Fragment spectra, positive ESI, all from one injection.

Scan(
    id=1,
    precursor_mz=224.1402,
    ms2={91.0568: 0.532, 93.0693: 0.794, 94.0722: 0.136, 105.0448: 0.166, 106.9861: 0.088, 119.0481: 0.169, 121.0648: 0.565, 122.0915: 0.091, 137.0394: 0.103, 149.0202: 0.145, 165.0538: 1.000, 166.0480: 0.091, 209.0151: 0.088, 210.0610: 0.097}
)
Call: Ranked ion formulas (unconfirmed): C11H18N3O2+ (score 0.11, explains 51%). Observed at 0.4 min.

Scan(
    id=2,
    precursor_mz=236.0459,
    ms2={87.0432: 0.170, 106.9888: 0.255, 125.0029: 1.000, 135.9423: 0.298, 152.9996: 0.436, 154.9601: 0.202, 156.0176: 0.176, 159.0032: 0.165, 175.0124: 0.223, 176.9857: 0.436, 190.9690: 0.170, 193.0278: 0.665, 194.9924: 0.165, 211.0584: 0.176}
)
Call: No annotation. Observed at 0.5 min.

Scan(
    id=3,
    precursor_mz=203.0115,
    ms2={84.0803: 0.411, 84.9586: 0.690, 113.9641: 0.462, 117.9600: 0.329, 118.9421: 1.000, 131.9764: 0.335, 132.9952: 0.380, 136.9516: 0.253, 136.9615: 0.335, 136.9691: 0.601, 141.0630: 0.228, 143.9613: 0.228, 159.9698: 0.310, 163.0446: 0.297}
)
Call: Unassigned. Observed at 0.5 min.
